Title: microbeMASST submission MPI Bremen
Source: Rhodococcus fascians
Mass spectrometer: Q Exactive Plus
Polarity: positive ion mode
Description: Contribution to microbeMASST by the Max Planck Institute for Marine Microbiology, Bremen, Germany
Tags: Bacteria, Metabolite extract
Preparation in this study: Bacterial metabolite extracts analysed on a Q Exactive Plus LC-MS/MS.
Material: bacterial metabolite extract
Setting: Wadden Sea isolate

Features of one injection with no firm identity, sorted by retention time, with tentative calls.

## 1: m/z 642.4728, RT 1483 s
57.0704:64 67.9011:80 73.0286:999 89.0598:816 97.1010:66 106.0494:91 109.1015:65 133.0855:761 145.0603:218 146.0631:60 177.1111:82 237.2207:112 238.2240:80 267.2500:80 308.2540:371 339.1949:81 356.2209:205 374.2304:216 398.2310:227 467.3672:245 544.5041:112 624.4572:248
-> C34H69NNaO6S+; most likely C34H69NO6S as [M+Na]+. No structure assigned. This ion alone may not settle the call.

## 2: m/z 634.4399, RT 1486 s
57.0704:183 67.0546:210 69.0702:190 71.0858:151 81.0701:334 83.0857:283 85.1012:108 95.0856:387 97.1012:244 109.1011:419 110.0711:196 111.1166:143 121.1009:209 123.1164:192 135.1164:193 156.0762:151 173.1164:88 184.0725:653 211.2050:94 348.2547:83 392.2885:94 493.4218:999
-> Mass differences fit C2H8NO4P to 493.4218. Peaks explained: 184.0725 C5H15NO4P+, 109.1011 C8H13+, 95.0856 C7H11+. Composition C33H65NO8P+; not identified further. Likely class: Glycerophospholipids.

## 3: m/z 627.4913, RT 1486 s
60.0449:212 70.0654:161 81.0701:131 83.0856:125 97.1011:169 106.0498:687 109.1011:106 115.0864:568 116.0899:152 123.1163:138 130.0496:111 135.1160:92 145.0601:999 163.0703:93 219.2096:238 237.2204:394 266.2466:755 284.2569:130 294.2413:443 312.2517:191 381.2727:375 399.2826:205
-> Assigned ions: 266.2466 C17H32NO+, 145.0601 C5H9N2O3+. C35H67N2O7+; most likely C35H66N2O7 as [M+H]+. No structure assigned. Likely class: Carboxylic acids and derivatives.
Possible structures for C35H66N2O7 [M+H]+ (probability): NAGlySer 14:0/16:0, CCCCCCCCCCCCCC(=O)OC(CCCCCCCC)CCCCCCC(=O)NCC(=O)NC(CO)C(=O)O, p=0.09 | CC(C)CCCCCCCCCCC(=O)OC(CCCCCCCCCCC(C)C)CC(=O)NCC(=O)NC(CO)C(=O)O (in silico), p=0.05 | CCCCCCCCCCCCCC(=O)OC(CCCCCCCCCCCCC)CC(=O)NCC(=O)NC(CO)C(=O)O (in silico), p=0.03 | none of these, p=0.83
